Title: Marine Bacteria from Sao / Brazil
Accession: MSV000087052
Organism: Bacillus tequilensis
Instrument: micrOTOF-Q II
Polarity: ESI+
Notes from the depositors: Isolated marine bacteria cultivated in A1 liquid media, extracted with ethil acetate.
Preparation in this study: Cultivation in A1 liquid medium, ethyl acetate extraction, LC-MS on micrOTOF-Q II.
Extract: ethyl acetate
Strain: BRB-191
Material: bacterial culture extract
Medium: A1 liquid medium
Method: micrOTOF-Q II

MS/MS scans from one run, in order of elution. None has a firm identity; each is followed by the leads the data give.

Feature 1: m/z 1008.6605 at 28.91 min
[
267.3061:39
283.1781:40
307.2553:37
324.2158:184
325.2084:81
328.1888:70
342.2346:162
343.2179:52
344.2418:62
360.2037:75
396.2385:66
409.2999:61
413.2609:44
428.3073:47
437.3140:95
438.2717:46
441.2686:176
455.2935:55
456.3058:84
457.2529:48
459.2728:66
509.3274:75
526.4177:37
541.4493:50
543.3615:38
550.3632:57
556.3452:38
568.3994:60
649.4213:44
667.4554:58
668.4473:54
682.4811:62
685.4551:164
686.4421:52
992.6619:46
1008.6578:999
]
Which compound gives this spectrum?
Ion formula probably C51H90N7O13+. (p = 0.60).
Fragment ions: 267.3061: C19H39+; 307.2553: C15H35N2O4+; 1008.6578: C51H90N7O13+ precursor
Chance of each structure for C51H89N7O13 [M+H]+: Surfactin A, CC(C)CCCCCCCC1CC(=O)NC(CCC(=O)O)C(=O)NC(CC(C)C)C(=O)NC(CC(C)C)C(=O)NC(C(C)C)C(=O)NC(CC(=O)O)C(=O)NC(CC(C)C)C(=O)NC(CC(C)C)C(=O)O1: 30%; Gageostatin C, CCC(C)CC(C)CCCC=CC(=O)NC(CCC(=O)O)C(=O)NC(CC(C)C)C(=O)NC(CC(C)C)C(=O)NC(C(=O)NC(CC(=O)O)C(=O)NC(CC(C)C)C(=O)NC(CC(C)C)C(=O)O)C(C)C: 11%; CCC(C)CCCCCCC1CC(=O)NC(CCC(=O)O)C(=O)NC(CC(C)C)C(=O)NC(CC(C)C)C(=O)NC(C(C)C)C(=O)NC(CC(=O)O)C(=O)NC(CC(C)C)C(=O)NC(CC(C)C)C(=O)O1: 3%; none of these: 56%

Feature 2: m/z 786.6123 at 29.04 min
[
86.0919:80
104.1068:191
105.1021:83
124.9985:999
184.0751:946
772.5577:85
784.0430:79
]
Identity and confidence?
Ion formula probably C43H85N3O7P+. (p = 0.57).
Fragment ions: 104.1068: C5H14NO+; 105.1021: C4H13N2O+; 184.0751: C12H10NO+

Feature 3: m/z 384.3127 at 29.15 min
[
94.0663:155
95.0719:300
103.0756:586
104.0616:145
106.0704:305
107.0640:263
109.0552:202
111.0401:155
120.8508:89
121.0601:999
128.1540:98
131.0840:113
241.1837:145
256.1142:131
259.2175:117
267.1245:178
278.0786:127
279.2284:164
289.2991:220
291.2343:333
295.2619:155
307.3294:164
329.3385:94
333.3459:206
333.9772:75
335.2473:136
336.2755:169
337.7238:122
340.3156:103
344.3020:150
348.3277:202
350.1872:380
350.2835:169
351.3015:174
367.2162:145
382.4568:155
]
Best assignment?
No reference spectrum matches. No formula scored well. By mass alone: 94.0663 C6H8N+.

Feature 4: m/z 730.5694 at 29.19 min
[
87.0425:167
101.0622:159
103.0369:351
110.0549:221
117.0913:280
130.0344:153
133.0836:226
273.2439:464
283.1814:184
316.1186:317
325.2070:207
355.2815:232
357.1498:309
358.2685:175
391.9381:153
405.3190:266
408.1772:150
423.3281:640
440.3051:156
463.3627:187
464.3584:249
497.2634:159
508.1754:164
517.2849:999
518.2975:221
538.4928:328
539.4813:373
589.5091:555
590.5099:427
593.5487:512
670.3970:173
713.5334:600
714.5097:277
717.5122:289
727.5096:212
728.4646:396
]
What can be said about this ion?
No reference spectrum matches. No formula scored well. By mass alone: 103.0369 C4H7O3+, 87.0425 C4H7O2+.

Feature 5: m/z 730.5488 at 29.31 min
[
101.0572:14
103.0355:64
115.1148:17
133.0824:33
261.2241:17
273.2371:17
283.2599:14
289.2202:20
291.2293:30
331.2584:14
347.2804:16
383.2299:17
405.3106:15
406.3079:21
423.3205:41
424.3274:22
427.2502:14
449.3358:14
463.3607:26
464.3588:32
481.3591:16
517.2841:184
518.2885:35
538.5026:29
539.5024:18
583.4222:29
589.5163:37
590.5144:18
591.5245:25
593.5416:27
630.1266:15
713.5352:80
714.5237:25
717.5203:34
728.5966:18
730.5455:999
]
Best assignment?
Ion formula probably C40H76NO10+. This spectrum alone may not be enough to confirm it. (p = 0.54).
Fragment ions: 283.2599: C18H35O2+; 291.2293: C19H31O2+; 331.2584: C22H35O2+; 424.3274: C21H46NO7+; 427.2502: C19H39O10+; 463.3607: C25H51O7+; 464.3588: C24H50NO7+; 539.5024: C34H67O4+; 583.4222: C33H59O8+; 589.5163: C38H69O4+; 590.5144: C37H68NO4+; 593.5416: C38H73O4+; 730.5455: C40H76NO10+ precursor
Chance of each structure for C40H75NO10 [M+H]+: CCCCCCC=CCCCCCCCCCC(O)C(COC1OC(C(=O)O)C(O)C(O)C1O)NC(=O)C(O)CCCCCCCCCCCC: 13%; none of these: 87%

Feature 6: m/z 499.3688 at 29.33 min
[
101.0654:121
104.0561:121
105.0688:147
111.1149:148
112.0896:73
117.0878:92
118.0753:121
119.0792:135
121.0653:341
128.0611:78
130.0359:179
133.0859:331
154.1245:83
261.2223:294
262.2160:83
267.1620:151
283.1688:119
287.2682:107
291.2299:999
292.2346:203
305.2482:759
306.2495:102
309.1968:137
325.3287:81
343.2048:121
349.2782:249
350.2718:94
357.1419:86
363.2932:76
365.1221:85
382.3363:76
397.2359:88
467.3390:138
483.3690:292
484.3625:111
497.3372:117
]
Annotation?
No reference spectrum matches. No formula scored well. Losses from the precursor: CH4O to 467.3390. By mass alone: 119.0792 C4H11N2O2+, 111.1149 C8H15+.

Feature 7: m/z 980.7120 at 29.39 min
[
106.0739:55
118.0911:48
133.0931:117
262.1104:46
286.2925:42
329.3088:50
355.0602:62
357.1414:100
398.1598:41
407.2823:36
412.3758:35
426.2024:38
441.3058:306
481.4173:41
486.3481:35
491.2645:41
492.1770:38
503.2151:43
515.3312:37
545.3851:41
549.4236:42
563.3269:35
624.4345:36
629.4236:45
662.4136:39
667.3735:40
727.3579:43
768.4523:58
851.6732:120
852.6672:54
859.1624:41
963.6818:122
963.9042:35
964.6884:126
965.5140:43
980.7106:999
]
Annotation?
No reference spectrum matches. No formula scored well. Losses from the precursor: NH3 to 963.6818.

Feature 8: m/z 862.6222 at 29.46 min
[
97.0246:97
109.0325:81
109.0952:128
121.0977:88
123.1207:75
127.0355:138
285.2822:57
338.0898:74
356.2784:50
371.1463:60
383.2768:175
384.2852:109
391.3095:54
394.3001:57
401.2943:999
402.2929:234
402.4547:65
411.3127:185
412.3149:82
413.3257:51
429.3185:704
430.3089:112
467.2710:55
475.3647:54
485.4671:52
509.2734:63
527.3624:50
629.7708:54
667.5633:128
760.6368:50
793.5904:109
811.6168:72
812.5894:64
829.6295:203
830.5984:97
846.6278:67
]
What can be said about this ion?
Ion formula probably C46H88NO13+. (p = 0.58).
Fragment ions: 338.0898: C8H20NO13+; 356.2784: C20H38NO4+; 371.1463: C21H23O6+; 383.2768: C22H39O5+; 413.3257: C24H45O5+; 429.3185: C24H45O6+; 430.3089: C30H40NO+; 475.3647: C26H51O7+; 485.4671: C34H61O+; 667.5633: C44H75O4+; 812.5894: C45H82NO11+ (CH6O2 lost); 830.5984: C45H84NO12+ (CH4O lost)

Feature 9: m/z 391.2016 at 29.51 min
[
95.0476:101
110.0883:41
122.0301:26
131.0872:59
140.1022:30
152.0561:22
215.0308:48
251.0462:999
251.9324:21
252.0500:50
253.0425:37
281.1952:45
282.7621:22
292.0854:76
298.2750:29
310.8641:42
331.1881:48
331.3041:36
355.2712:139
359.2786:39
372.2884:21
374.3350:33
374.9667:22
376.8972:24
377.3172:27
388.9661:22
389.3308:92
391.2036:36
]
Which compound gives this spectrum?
[M+H]+ of C22H31O4P; probably Isodecyl diphenyl phosphate, CC(C)CCCCCCCOP(=O)(Oc1ccccc1)Oc1ccccc1 or a near isomer. Class: Organic phosphoric acids and derivatives. (p = 0.75).
Fragment ions: 95.0476: C6H7O+; 251.0462: C12H12O4P+; 391.2036: C22H32O4P+ precursor
Chance of each structure for C22H31O4P [M+H]+: Isodecyl diphenyl phosphate, CC(C)CCCCCCCOP(=O)(Oc1ccccc1)Oc1ccccc1: 43%; 3,7-dimethyloctyl diphenyl phosphate, CC(C)CCCC(C)CCOP(=O)(Oc1ccccc1)Oc1ccccc1: 9%; decyl diphenyl phosphate, CCCCCCCCCCOP(=O)(Oc1ccccc1)Oc1ccccc1: 5%; none of these: 43%

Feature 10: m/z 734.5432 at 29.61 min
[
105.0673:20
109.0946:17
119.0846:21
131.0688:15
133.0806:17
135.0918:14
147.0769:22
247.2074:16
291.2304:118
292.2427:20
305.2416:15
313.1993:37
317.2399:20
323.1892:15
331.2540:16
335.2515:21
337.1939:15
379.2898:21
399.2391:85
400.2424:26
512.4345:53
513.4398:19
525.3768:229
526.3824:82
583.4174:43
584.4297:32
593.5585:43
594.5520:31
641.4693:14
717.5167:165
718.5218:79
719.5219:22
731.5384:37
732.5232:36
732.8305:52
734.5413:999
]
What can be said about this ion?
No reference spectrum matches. Formula candidates: C45H72N3O5+ 0.12. Losses from the precursor: NH3 to 717.5167.

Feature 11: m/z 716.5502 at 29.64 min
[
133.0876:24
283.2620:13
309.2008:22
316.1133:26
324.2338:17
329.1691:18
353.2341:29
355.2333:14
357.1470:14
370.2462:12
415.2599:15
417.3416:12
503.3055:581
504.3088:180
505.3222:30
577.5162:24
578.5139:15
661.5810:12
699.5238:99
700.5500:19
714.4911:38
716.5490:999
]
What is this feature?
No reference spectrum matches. Formula candidates: C42H74N3O6+ 0.15. Losses from the precursor: NH3 to 699.5238.

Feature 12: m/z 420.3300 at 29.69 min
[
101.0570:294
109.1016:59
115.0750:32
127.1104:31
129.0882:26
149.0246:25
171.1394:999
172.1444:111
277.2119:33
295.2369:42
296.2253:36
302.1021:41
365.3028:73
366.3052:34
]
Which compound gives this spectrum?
Ion formula probably C22H46NO6+.

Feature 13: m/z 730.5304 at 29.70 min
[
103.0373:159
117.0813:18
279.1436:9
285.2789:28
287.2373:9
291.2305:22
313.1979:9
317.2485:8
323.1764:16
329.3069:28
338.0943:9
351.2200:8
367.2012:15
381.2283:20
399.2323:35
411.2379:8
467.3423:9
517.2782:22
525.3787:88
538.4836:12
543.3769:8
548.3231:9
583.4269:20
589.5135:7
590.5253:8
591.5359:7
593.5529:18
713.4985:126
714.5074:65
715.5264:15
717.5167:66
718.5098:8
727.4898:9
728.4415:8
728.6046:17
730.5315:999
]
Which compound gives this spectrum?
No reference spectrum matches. Formula candidates: C40H76NO8S+ 0.15; C43H72NO8+ 0.08. Losses from the precursor: NH3 to 713.4985. By mass alone: 103.0373 C4H7O3+.

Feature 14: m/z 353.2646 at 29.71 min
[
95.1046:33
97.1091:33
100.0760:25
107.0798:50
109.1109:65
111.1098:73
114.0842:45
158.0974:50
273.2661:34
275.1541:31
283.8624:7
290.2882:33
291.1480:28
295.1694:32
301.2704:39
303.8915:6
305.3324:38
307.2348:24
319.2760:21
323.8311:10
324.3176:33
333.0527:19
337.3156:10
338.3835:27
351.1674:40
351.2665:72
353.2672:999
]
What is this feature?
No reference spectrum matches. No formula scored well. Losses from the precursor: H2S to 319.2760. By mass alone: 107.0798 C3H11N2O2+.

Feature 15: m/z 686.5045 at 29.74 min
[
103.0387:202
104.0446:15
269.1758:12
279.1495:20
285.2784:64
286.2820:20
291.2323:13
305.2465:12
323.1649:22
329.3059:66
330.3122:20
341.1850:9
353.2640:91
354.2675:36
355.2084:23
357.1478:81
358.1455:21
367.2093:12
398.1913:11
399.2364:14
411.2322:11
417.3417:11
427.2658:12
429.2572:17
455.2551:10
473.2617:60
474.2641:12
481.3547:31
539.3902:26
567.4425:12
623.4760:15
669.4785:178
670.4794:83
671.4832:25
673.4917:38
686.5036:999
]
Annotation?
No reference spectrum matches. Formula candidates: C40H68N3O6+ 0.13. Losses from the precursor: NH3 to 669.4785.

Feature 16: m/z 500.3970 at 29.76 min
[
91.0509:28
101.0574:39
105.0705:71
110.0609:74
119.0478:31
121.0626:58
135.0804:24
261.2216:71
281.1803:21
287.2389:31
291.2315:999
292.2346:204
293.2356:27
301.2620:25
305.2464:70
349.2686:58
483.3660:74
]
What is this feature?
Ion formula probably C28H54NO6+. Much of the strong signal is not assigned to this ion.
